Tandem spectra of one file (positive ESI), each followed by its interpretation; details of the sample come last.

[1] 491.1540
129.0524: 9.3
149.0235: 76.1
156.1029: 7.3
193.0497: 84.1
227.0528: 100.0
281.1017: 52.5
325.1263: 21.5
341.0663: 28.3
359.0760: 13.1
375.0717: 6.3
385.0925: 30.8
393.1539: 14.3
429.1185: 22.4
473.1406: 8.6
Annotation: Ion formula probably C22H28NaO11+. This ion alone may not settle the call. Retention time: 703 s.

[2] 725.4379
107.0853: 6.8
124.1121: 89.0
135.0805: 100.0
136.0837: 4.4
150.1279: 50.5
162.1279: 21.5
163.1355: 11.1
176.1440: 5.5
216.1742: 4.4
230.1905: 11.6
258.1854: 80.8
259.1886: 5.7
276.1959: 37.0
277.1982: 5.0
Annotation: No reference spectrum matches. Formula: undetermined. Low-mass fragments fit 162.1279 C11H16N+, 150.1279 C10H16N+, 135.0805 C9H11O+, 124.1121 C8H14N+, 107.0853 C8H11+. Retention time: 703 s.

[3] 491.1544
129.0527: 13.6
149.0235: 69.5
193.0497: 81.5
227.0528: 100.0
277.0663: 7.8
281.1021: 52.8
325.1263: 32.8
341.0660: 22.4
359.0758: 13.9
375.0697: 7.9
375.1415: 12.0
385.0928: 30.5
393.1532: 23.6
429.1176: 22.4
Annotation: Ion formula probably C22H28NaO11+. This scan alone may not settle the call. Retention time: 704 s.

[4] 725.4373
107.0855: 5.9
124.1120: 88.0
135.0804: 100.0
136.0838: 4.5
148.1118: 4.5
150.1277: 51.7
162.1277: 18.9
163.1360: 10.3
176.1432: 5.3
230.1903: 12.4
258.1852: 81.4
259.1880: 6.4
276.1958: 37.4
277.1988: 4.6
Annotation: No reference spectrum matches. Tentative formulas, best first: C41H61N2O9+ 0.32. Low-mass fragments fit 162.1277 C11H16N+, 150.1277 C10H16N+, 135.0804 C9H11O+, 124.1120 C8H14N+, 107.0855 C8H11+. Retention time: 704 s.

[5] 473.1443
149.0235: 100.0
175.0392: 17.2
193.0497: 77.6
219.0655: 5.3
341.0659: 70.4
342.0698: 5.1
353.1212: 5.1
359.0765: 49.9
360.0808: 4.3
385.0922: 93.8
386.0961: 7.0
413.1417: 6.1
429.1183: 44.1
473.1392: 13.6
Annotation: Tentatively O=C1OCCOCCOC(=O)c2cccc(c2)C(=O)OCCOCCOC(=O)c2cccc1c2 or a related isomer (C24H24O10, [M+H]+). Class: Carboxylic acids and derivatives. Retention time: 705 s.
Possible structures for C24H24O10 [M+H]+ (probability): O=C1OCCOCCOC(=O)c2ccc(cc2)C(=O)OCCOCCOC(=O)c2ccc1cc2 (30%); O=C1OCCOCCOC(=O)c2cccc(c2)C(=O)OCCOCCOC(=O)c2cccc1c2 (10%); O=C1OCCOCCOC(=O)c2ccccc2C(=O)OCCOCCOC(=O)c2ccccc21 (5%); something else (55%)

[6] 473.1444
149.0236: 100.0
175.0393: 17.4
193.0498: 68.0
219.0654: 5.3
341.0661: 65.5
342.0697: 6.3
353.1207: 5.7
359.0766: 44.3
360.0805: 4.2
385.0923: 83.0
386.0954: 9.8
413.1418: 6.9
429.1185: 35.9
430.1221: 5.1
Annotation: Peaks explained: 385.0923 C20H17O8+, 341.0661 C18H13O7+, 193.0498 C10H9O4+, 149.0236 C8H5O3+. Tentatively O=C1OCCOCCOC(=O)c2cccc(c2)C(=O)OCCOCCOC(=O)c2cccc1c2 or a related isomer (C24H24O10, [M+H]+). Class: Carboxylic acids and derivatives. Retention time: 705 s.
Possible structures for C24H24O10 [M+H]+ (probability): O=C1OCCOCCOC(=O)c2ccc(cc2)C(=O)OCCOCCOC(=O)c2ccc1cc2 (30%); O=C1OCCOCCOC(=O)c2cccc(c2)C(=O)OCCOCCOC(=O)c2cccc1c2 (10%); O=C1OCCOCCOC(=O)c2ccccc2C(=O)OCCOCCOC(=O)c2ccccc21 (5%); something else (55%)

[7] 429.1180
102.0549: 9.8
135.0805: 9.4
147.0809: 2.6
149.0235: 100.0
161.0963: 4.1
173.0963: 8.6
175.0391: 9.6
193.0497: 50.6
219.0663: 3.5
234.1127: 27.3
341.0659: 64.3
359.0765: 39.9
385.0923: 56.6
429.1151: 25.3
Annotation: Assigned ions: 385.0923 C20H17O8+, 341.0659 C18H13O7+, 149.0235 C8H5O3+. C22H21O9+; most likely C22H20O9 as [M+H]+. No structure assigned. Class: Carboxylic acids and derivatives. Retention time: 707 s.
Possible structures for C22H20O9 [M+H]+ (probability): O=C1OCCOCCOC(=O)c2cccc(c2)C(=O)OCCOC(=O)c2cccc1c2 (27%); O=C1OCCOCCOC(=O)c2ccc(cc2)C(=O)OCCOC(=O)c2ccc1cc2 (27%); something else (46%)

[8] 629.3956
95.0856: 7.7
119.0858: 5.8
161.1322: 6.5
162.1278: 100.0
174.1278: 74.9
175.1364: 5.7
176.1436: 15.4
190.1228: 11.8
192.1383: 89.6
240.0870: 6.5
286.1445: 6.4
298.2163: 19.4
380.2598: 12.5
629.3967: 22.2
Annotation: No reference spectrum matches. Tentative formulas, best first: C39H53N2O5+ 0.34. Low-mass fragments fit 174.1278 C12H16N+, 162.1278 C11H16N+, 161.1322 C12H17+, 119.0858 C9H11+, 95.0856 C7H11+. Retention time: 708 s.

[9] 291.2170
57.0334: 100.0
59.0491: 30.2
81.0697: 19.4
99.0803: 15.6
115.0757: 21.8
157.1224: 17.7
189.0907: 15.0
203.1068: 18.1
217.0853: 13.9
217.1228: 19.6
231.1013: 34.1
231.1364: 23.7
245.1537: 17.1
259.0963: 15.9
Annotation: Fragments: 115.0757 C6H11O2+, 59.0491 C3H7O+, 57.0334 C3H5O+. C15H31O5+; most likely C15H30O5 as [M+H]+. No structure assigned. Retention time: 709 s.

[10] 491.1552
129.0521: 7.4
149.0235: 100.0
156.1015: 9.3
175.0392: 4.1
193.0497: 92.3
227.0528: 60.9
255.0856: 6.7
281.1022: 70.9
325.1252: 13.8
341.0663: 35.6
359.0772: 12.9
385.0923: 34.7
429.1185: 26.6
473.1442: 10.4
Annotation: Tentatively O=C(OCCO)c1ccc(C(=O)OCCOC(=O)c2ccc(C(=O)OCCOCCO)cc2)cc1 or a related isomer (C24H26O11, [M+H]+). Class: Carboxylic acids and derivatives. This scan alone may not settle the call. Retention time: 712 s.
Possible structures for C24H26O11 [M+H]+ (probability): O=C(OCCO)c1ccc(C(=O)OCCOC(=O)c2ccc(C(=O)OCCOCCO)cc2)cc1 (22%); something else (78%)

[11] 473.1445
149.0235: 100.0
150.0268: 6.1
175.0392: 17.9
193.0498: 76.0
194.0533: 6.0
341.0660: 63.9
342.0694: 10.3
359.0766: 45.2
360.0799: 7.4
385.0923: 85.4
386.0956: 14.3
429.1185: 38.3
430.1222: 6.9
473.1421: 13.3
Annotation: Main product ions: 429.1185 C22H21O9+, 385.0923 C20H17O8+, 359.0766 C18H15O8+, 341.0660 C18H13O7+, 193.0498 C10H9O4+, 149.0235 C8H5O3+. Tentatively O=C1OCCOCCOC(=O)c2cccc(c2)C(=O)OCCOCCOC(=O)c2cccc1c2 or a related isomer (C24H24O10, [M+H]+). Class: Carboxylic acids and derivatives. Retention time: 713 s.
Possible structures for C24H24O10 [M+H]+ (probability): O=C1OCCOCCOC(=O)c2ccc(cc2)C(=O)OCCOCCOC(=O)c2ccc1cc2 (30%); O=C1OCCOCCOC(=O)c2cccc(c2)C(=O)OCCOCCOC(=O)c2cccc1c2 (10%); O=C1OCCOCCOC(=O)c2ccccc2C(=O)OCCOCCOC(=O)c2ccccc21 (5%); something else (55%)

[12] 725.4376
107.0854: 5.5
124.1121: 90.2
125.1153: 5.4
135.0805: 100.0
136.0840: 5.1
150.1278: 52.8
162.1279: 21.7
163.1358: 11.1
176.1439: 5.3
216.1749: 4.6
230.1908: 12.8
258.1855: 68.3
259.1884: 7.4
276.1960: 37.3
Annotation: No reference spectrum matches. Tentative formulas, best first: C41H61N2O9+ 0.25. Low-mass fragments fit 162.1279 C11H16N+, 150.1278 C10H16N+, 135.0805 C9H11O+, 124.1121 C8H14N+, 107.0854 C8H11+. Retention time: 715 s.

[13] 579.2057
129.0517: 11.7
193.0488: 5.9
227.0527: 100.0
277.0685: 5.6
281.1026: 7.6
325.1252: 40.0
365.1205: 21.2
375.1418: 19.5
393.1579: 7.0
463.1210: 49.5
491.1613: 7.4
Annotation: C26H36NaO13+; most likely C26H36O13 as [M+Na]+. No structure assigned. This scan alone may not settle the call. Retention time: 718 s.

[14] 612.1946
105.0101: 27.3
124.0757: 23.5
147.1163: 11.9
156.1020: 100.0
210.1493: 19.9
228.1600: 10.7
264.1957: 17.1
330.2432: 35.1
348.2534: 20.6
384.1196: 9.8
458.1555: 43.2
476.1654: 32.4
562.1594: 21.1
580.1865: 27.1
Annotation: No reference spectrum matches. Formula: undetermined. Low-mass fragments fit 156.1020 C8H14NO2+, 147.1163 C11H15+, 124.0757 C7H10NO+. Retention time: 720 s.

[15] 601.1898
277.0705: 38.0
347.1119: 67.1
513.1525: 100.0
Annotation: C28H34NaO13+; most likely C28H34O13 as [M+Na]+. No structure assigned. This scan alone may not settle the call. Retention time: 722 s.
Possible structures for C28H34O13 [M+Na]+ (probability): O=C(OCCOCCO)c1ccccc1C(=O)OCCOCCOC(=O)c1ccccc1C(=O)OCCOCCO (23%); O=C(OCCOCCO)c1ccc(C(=O)OCCOCCOC(=O)c2ccc(C(=O)OCCOCCO)cc2)cc1 (in silico) (11%); something else (66%)

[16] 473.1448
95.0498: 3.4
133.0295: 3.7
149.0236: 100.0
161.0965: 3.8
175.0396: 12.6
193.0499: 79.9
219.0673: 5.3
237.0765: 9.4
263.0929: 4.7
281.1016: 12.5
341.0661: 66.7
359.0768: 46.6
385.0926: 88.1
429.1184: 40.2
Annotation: Tentatively O=C1OCCOCCOC(=O)c2cccc(c2)C(=O)OCCOCCOC(=O)c2cccc1c2 or a related isomer (C24H24O10, [M+H]+). Class: Carboxylic acids and derivatives. Retention time: 724 s.
Possible structures for C24H24O10 [M+H]+ (probability): O=C1OCCOCCOC(=O)c2ccc(cc2)C(=O)OCCOCCOC(=O)c2ccc1cc2 (30%); O=C1OCCOCCOC(=O)c2cccc(c2)C(=O)OCCOCCOC(=O)c2cccc1c2 (10%); O=C1OCCOCCOC(=O)c2ccccc2C(=O)OCCOCCOC(=O)c2ccccc21 (5%); something else (55%)

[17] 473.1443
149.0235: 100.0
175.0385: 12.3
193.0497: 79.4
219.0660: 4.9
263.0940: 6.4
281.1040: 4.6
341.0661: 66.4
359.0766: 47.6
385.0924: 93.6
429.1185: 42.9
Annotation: Tentatively O=C1OCCOCCOC(=O)c2cccc(c2)C(=O)OCCOCCOC(=O)c2cccc1c2 or a related isomer (C24H24O10, [M+H]+). Class: Carboxylic acids and derivatives. Retention time: 725 s.
Possible structures for C24H24O10 [M+H]+ (probability): O=C1OCCOCCOC(=O)c2ccc(cc2)C(=O)OCCOCCOC(=O)c2ccc1cc2 (30%); O=C1OCCOCCOC(=O)c2cccc(c2)C(=O)OCCOCCOC(=O)c2cccc1c2 (10%); O=C1OCCOCCOC(=O)c2ccccc2C(=O)OCCOCCOC(=O)c2ccccc21 (5%); something else (55%)

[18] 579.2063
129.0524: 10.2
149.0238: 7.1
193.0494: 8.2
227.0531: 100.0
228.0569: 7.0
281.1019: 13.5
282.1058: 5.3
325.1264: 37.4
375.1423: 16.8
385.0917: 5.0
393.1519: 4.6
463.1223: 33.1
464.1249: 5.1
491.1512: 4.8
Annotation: C26H36NaO13+; most likely C26H36O13 as [M+Na]+. No structure assigned. This scan alone may not settle the call. Retention time: 726 s.

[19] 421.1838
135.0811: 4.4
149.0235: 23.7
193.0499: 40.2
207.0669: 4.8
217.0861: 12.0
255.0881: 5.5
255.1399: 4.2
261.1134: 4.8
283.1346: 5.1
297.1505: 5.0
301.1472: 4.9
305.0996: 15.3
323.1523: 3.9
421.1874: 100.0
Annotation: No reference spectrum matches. Formula: undetermined. Retention time: 729 s.

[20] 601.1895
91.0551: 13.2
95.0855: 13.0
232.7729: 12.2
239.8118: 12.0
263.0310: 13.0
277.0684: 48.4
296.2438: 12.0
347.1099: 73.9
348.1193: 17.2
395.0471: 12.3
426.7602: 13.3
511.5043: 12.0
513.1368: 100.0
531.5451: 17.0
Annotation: Assigned ions: 513.1368 C24H26NaO11+, 347.1099 C16H20NaO7+, 277.0684 C12H14NaO6+. Ion formula probably C28H34NaO13+. Retention time: 729 s.

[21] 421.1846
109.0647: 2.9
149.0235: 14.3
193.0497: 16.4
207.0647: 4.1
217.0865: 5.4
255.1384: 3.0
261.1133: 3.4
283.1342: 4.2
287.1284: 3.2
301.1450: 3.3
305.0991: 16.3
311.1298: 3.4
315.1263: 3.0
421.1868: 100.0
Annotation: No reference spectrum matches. Formula: undetermined. Low-mass fragments fit 109.0647 C7H9O+. Retention time: 730 s.

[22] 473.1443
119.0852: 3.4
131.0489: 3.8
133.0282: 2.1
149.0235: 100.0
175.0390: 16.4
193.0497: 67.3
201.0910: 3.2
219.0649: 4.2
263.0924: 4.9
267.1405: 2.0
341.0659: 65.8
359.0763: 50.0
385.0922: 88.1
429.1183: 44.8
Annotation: Fragments: 385.0922 C20H17O8+, 149.0235 C8H5O3+. Tentatively O=C1OCCOCCOC(=O)c2cccc(c2)C(=O)OCCOCCOC(=O)c2cccc1c2 or a related isomer (C24H24O10, [M+H]+). Class: Carboxylic acids and derivatives. Retention time: 732 s.
Possible structures for C24H24O10 [M+H]+ (probability): O=C1OCCOCCOC(=O)c2ccc(cc2)C(=O)OCCOCCOC(=O)c2ccc1cc2 (30%); O=C1OCCOCCOC(=O)c2cccc(c2)C(=O)OCCOCCOC(=O)c2cccc1c2 (10%); O=C1OCCOCCOC(=O)c2ccccc2C(=O)OCCOCCOC(=O)c2ccccc21 (5%); something else (55%)

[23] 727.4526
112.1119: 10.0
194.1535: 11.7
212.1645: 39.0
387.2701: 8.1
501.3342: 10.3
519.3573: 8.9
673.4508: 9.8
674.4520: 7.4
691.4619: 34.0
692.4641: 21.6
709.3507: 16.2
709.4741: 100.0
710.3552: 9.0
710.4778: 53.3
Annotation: Ion formula probably C41H63N2O9+. This scan alone may not settle the call. Retention time: 732 s.

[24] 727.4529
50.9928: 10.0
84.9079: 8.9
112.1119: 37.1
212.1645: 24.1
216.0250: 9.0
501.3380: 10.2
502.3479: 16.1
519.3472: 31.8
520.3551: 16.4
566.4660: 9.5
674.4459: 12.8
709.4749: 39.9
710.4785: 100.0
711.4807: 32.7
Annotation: Ion formula probably C41H63N2O9+. This scan alone may not settle the call. Retention time: 741 s.

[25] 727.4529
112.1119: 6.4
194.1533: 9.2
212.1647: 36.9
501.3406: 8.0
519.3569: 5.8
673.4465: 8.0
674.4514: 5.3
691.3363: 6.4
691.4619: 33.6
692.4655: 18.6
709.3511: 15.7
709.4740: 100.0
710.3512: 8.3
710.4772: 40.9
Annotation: Ion formula probably C41H63N2O9+. This scan alone may not settle the call. Retention time: 742 s.

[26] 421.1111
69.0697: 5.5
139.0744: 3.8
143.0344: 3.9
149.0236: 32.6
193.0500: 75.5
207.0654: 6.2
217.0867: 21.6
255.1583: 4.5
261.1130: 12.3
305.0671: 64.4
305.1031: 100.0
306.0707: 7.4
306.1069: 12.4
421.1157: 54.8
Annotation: The ion is C18H22NaO10+. This ion alone may not settle the call. Retention time: 747 s.

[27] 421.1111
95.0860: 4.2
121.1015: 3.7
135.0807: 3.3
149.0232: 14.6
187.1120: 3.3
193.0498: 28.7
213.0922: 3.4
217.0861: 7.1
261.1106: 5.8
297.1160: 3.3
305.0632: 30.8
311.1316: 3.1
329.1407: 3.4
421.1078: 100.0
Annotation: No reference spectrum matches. Formula: undetermined. Low-mass fragments fit 135.0807 C9H11O+, 121.1015 C9H13+, 95.0860 C7H11+. Retention time: 755 s.

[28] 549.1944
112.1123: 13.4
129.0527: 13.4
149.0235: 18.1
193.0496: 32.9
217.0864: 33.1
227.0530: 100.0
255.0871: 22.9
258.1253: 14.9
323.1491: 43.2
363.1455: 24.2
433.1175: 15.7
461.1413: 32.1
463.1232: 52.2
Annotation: Fragments: 323.1491 C17H23O6+, 227.0530 C8H12NaO6+. C25H34NaO12+; most likely C25H34O12 as [M+Na]+. No structure assigned. Retention time: 762 s.

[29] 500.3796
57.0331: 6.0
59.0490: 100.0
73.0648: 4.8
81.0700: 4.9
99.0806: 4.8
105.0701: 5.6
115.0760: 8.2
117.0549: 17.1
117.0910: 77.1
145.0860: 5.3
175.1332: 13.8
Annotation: Fragments: 117.0910 C6H13O2+, 117.0549 C5H9O3+, 59.0490 C3H7O+. Likely PPG (8), CC(O)COC(C)COC(C)COC(C)COC(C)COC(C)COC(C)COC(C)CO (C24H50O9, [M+NH4]+). Class: Organooxygen compounds. Retention time: 766 s.
Possible structures for C24H50O9 [M+NH4]+ (probability): PPG (8), CC(O)COC(C)COC(C)COC(C)COC(C)COC(C)COC(C)COC(C)CO (71%); CC(O)COC(C)COC(C)COC(C)COCC(C)OCC(C)OCC(C)OCC(C)O (6%); something else (23%)

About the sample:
Source given for the study: environmental samples
Instrument: Q Exactive
Preparation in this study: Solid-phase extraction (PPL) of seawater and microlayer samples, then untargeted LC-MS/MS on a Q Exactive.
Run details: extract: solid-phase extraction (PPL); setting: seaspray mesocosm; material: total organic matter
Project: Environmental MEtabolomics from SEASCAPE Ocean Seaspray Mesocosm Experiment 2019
